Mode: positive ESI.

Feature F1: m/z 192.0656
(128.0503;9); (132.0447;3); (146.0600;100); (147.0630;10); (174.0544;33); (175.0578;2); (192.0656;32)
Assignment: [M+H]+ of C10H9NO3; best candidate, uncertain: (2-oxo-2,3-dihydro-1H-indol-3-yl)acetic acid, O=C(O)CC1C(O)=Nc2ccccc21. Confidence 0.54. It comes off at 2.0 min.
Fragment ions: m/z 192.0656 C10H10NO3+ (precursor); m/z 174.0544 C10H8NO2+ (loss of H2O); m/z 146.0600 C9H8NO+ (loss of CH2O2); m/z 128.0503 C9H6N+ (loss of CH2O2 + H2O)
Chance of each structure for C10H9NO3 [M+H]+: 0.54 (2-oxo-2,3-dihydro-1H-indol-3-yl)acetic acid, O=C(O)CC1C(O)=Nc2ccccc21; 0.03 4-hydroxy-1,2-dihydroquinoline-2-carboxylic acid, O=C(O)C1C=C(O)c2ccccc2N1; 0.43 none of these

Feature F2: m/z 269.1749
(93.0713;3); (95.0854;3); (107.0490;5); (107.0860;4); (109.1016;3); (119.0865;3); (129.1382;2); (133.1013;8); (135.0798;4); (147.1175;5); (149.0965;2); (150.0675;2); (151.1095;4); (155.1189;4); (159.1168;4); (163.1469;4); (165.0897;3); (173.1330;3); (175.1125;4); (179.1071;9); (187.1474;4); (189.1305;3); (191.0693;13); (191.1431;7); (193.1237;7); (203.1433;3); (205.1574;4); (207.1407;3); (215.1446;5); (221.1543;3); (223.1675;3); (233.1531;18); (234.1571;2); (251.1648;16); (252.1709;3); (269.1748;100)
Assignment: Ion C15H25O4+, likely [M+H]+ of C15H24O4; structure open. Confidence 0.85. It comes off at 2.1 min.
Fragment ions: m/z 269.1748 C15H25O4+ (precursor); m/z 251.1648 C15H23O3+ (loss of H2O); m/z 233.1531 C15H21O2+ (loss of 2 H2O); m/z 221.1543 C14H21O2+ (loss of CH4O2); m/z 215.1446 C15H19O+ (loss of 3 H2O); m/z 205.1574 C14H21O+ (loss of CH2O2 + H2O); m/z 203.1433 C14H19O+ (loss of CH6O3); m/z 193.1237 C12H17O2+ (loss of C3H8O2); m/z 191.1431 C13H19O+ (loss of C2H6O3); m/z 187.1474 C14H19+ (loss of CH6O4); m/z 179.1071 C11H15O2+ (loss of C4H10O2); m/z 175.1125 C12H15O+ (loss of C3H10O3); m/z 173.1330 C13H17+ (loss of C2H8O4); m/z 159.1168 C12H15+; m/z 150.0675 C9H10O2+•; m/z 149.0965 C10H13O+; m/z 147.1175 C11H15+; m/z 135.0798 C9H11O+; m/z 133.1013 C10H13+; m/z 119.0865 C9H11+; m/z 109.1016 C8H13+; m/z 107.0860 C8H11+; m/z 107.0490 C7H7O+; m/z 95.0854 C7H11+; m/z 93.0713 C7H9+
Chance of each structure for C15H24O4 [M+H]+: 0.10 Deoxydihydro-artemisinin, CC1CCC2C(C)C(O)OC3OC4(C)CCC1C32O4; 0.03 CC1CCC2C(C)COC3OC4(C)CCC1C32OO4; 0.87 none of these

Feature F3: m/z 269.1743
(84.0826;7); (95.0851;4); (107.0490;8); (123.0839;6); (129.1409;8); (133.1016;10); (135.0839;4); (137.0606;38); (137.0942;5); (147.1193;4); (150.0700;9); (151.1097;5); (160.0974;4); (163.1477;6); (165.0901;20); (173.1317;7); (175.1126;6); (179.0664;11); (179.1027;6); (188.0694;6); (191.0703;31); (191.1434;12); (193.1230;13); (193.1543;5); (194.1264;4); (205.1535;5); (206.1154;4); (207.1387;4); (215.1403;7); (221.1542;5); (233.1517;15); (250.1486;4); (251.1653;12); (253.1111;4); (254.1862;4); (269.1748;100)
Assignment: Neutral losses: H2O to 251.1653. By mass alone: 133.1016 C10H13+. Formula: undetermined. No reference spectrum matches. It comes off at 2.1 min.

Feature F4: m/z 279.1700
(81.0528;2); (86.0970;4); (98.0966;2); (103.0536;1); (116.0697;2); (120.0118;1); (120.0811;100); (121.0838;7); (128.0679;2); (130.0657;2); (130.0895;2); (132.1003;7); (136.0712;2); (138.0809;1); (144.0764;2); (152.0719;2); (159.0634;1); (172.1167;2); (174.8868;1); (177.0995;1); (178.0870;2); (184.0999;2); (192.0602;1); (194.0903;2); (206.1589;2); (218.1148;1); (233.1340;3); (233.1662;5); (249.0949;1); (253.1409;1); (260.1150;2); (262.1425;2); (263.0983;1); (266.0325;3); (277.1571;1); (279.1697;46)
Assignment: Tentatively H-Ile-Phe, CCC(C)C(N)C(=O)NC(Cc1ccccc1)C(=O)O or a related isomer (C15H22N2O3, [M+H]+). A better scan would help confirm this. Confidence 0.69. It comes off at 2.1 min.
Fragment ions: m/z 279.1697 C15H23N2O3+ (precursor); m/z 233.1662 C14H21N2O+ (loss of CH2O2); m/z 120.0811 C8H10N+; m/z 86.0970 C5H12N+
Chance of each structure for C15H22N2O3 [M+H]+: 0.26 H-Ile-Phe, CCC(C)C(N)C(=O)NC(Cc1ccccc1)C(=O)O; 0.16 H-Leu-Phe-OH, CC(C)CC(N)C(=O)NC(Cc1ccccc1)C(=O)O; 0.58 none of these

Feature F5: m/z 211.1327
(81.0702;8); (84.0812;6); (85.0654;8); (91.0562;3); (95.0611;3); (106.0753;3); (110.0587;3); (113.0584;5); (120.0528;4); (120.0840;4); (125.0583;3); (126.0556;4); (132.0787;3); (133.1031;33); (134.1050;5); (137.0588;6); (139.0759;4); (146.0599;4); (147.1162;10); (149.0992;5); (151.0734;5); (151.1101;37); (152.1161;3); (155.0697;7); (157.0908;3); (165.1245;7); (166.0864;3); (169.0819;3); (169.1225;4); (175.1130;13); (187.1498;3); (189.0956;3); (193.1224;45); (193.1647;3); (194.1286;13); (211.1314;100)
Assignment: Neutral losses: H2O to 193.1224, C4H8 to 155.0697, CH2O2 + H2O to 147.1162. By mass alone: 81.0702 C6H9+. Formula: undetermined. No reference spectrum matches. It comes off at 2.1 min.

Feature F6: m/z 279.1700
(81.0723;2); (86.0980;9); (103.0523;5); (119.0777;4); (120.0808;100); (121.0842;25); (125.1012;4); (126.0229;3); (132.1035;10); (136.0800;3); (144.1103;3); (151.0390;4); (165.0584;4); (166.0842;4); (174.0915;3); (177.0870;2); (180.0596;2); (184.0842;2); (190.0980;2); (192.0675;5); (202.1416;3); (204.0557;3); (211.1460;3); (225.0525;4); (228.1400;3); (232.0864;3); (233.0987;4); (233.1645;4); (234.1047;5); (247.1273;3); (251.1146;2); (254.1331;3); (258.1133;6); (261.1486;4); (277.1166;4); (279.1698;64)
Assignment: Tentatively H-Ile-Phe, CCC(C)C(N)C(=O)NC(Cc1ccccc1)C(=O)O or a related isomer (C15H22N2O3, [M+H]+). Class: Carboxylic acids and derivatives. A better scan would help confirm this. Confidence 0.69. It comes off at 2.1 min.
Fragment ions: m/z 279.1698 C15H23N2O3+ (precursor); m/z 233.1645 C14H21N2O+ (loss of CH2O2); m/z 120.0808 C8H10N+
Chance of each structure for C15H22N2O3 [M+H]+: 0.26 H-Ile-Phe, CCC(C)C(N)C(=O)NC(Cc1ccccc1)C(=O)O; 0.16 H-Leu-Phe-OH, CC(C)CC(N)C(=O)NC(Cc1ccccc1)C(=O)O; 0.58 none of these

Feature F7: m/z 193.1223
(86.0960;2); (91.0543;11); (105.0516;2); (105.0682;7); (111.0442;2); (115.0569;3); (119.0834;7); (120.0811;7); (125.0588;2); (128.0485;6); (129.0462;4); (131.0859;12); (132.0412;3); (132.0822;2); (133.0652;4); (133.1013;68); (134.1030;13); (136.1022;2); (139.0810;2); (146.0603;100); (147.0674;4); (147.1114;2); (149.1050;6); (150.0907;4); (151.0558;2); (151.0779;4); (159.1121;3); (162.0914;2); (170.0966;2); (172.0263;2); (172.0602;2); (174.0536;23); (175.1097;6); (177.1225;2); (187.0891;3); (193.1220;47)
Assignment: The ion is C12H17O2+. A better scan would help confirm this. It comes off at 2.2 min.

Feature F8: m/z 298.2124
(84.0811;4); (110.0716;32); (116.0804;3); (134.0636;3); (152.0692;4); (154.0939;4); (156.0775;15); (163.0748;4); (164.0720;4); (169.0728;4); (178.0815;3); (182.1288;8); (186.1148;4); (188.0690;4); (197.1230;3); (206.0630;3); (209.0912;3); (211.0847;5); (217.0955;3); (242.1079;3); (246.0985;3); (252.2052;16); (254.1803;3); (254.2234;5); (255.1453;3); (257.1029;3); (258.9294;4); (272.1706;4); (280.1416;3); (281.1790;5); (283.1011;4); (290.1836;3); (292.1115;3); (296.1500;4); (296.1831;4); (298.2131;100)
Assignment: Ion C15H28N3O3+, likely [M+H]+ of C15H27N3O3; structure open. Confidence 0.76. It comes off at 2.2 min.
Fragment ions: m/z 298.2131 C15H28N3O3+ (precursor); m/z 254.2234 C14H28N3O+ (loss of CO2); m/z 186.1148 C12H14N2+•; m/z 182.1288 C9H16N3O+; m/z 169.0728 C8H11NO3+•; m/z 163.0748 C10H11O2+; m/z 156.0775 C6H10N3O2+; m/z 110.0716 C5H8N3+; m/z 84.0811 C5H10N+

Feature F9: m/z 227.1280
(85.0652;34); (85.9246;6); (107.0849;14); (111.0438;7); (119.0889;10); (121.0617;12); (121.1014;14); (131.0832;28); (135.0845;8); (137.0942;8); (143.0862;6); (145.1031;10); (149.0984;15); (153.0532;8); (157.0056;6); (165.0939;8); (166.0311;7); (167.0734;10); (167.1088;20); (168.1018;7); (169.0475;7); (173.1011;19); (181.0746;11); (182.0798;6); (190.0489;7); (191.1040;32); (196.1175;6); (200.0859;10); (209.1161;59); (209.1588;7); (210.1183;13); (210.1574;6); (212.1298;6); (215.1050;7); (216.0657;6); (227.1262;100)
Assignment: The ion is C12H19O4+. A better scan would help confirm this. It comes off at 2.2 min.

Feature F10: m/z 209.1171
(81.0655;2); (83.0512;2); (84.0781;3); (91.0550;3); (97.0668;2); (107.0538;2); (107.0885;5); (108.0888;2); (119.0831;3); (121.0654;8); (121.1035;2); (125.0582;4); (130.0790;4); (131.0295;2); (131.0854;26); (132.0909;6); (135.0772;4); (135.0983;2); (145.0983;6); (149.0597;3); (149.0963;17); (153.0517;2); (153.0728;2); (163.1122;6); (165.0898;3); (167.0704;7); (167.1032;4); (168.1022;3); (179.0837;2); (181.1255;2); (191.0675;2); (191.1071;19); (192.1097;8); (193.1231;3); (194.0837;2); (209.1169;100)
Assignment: Tentatively 12-hydroxyjasmonic acid, O=C(O)CC1CCC(=O)C1CC=CCCO or a related isomer (C12H18O4, [M+H-H2O]+). Confidence 0.60. It comes off at 2.2 min.
Fragment ions: m/z 209.1169 C12H17O3+ (precursor); m/z 191.1071 C12H15O2+ (loss of H2O); m/z 167.0704 C9H11O3+ (loss of C3H6); m/z 163.1122 C11H15O+ (loss of CH2O2); m/z 149.0963 C10H13O+ (loss of C2H4O2); m/z 149.0597 C9H9O2+ (loss of C3H8O); m/z 131.0854 C10H11+ (loss of C2H6O3); m/z 130.0790 C10H10+•; m/z 121.0654 C8H9O+ (loss of C4H8O2); m/z 91.0550 C7H7+
Chance of each structure for C12H18O4 [M+H-H2O]+: 0.21 12-hydroxyjasmonic acid, O=C(O)CC1CCC(=O)C1CC=CCCO; 0.06 4'-hydroxyjasmonic acid, CC(O)C=CCC1C(=O)CCC1CC(=O)O; 0.73 none of these

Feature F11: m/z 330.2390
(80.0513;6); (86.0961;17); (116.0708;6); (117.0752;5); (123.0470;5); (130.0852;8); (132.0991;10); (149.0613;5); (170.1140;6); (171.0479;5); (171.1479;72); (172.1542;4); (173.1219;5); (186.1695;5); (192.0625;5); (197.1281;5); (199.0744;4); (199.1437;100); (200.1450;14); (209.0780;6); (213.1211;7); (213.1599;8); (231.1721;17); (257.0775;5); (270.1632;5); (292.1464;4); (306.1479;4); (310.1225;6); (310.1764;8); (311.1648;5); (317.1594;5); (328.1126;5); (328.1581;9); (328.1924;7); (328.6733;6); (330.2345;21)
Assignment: Ion C16H32N3O4+, likely [M+H]+ of C16H31N3O4; structure open. Confidence 0.83. It comes off at 2.2 min.
Fragment ions: m/z 231.1721 C11H23N2O3+ (loss of C5H9NO); m/z 213.1599 C11H21N2O2+; m/z 199.1437 C10H19N2O2+; m/z 197.1281 C10H17N2O2+; m/z 116.0708 C5H10NO2+; m/z 86.0961 C5H12N+
Chance of each structure for C16H31N3O4 [M+H]+: 0.14 Val-Val-Ile, CCC(C)C(NC(=O)C(NC(=O)C(N)C(C)C)C(C)C)C(=O)O; 0.05 Val-Val-Leu, CC(C)CC(NC(=O)C(NC(=O)C(N)C(C)C)C(C)C)C(=O)O; 0.03 COC(=O)C(NC(=O)C(NC(=O)C(N)C(C)C)C(C)C)C(C)C; 0.78 none of these

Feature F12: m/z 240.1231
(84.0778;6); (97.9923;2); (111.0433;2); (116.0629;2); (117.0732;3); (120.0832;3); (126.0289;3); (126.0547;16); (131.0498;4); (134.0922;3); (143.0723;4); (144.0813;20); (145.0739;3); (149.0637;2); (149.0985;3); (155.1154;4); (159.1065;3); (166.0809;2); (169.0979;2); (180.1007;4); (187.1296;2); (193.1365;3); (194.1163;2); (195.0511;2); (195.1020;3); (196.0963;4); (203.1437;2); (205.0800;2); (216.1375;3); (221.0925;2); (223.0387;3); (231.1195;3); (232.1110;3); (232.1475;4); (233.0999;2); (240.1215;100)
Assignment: Tentative composition C12H18NO4+. It comes off at 2.2 min.

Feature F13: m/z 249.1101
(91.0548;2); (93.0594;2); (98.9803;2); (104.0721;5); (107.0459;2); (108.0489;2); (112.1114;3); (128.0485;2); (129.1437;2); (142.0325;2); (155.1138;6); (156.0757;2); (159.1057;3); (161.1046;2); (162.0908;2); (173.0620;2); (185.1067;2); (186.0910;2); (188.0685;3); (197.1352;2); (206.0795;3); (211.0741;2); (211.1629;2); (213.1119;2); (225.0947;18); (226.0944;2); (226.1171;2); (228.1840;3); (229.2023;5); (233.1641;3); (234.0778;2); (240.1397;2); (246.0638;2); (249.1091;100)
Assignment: The ion is C12H18NaO4+. This ion alone may not settle the call. It comes off at 2.2 min.

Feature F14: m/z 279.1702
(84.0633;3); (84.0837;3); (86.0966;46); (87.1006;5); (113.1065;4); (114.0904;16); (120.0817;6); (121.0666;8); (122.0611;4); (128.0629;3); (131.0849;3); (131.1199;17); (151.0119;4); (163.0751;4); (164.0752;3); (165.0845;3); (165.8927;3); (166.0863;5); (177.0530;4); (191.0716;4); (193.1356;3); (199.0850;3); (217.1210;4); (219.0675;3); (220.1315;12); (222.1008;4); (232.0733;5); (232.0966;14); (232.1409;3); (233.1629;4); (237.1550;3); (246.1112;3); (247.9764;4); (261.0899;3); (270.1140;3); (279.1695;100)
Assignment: Tentative composition C15H23N2O3+. Confidence 0.63. It comes off at 2.2 min.
Fragment ions: m/z 279.1695 C15H23N2O3+ (precursor); m/z 217.1210 C14H17O2+ (loss of CH6N2O); m/z 191.0716 C11H11O3+ (loss of C4H12N2); m/z 166.0863 C9H12NO2+; m/z 163.0751 C10H11O2+; m/z 131.0849 C10H11+; m/z 122.0611 C7H8NO+; m/z 120.0817 C8H10N+; m/z 114.0904 C6H12NO+; m/z 113.1065 C6H13N2+; m/z 86.0966 C5H12N+

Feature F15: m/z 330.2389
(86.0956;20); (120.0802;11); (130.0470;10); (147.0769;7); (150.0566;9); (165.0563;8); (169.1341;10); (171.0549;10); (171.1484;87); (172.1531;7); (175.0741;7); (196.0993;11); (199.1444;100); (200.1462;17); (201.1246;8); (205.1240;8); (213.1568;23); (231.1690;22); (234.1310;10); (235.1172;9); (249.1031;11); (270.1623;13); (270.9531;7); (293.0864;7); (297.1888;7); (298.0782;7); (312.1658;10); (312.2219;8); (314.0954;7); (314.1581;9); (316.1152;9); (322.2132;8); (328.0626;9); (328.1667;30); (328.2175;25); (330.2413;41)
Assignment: Ion C16H32N3O4+, likely [M+H]+ of C16H31N3O4; structure open. Confidence 0.80. It comes off at 2.2 min.
Fragment ions: m/z 330.2413 C16H32N3O4+ (precursor); m/z 231.1690 C11H23N2O3+ (loss of C5H9NO); m/z 205.1240 C13H17O2+; m/z 201.1246 C9H17N2O3+; m/z 199.1444 C10H19N2O2+; m/z 171.1484 C9H19N2O+; m/z 169.1341 C9H17N2O+; m/z 147.0769 C5H11N2O3+; m/z 120.0802 C8H10N+; m/z 86.0956 C5H12N+

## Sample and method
Source: Mus musculus
Acquired on: maXis
Treatment: saline, Streptococcus
Material: cecum
Study: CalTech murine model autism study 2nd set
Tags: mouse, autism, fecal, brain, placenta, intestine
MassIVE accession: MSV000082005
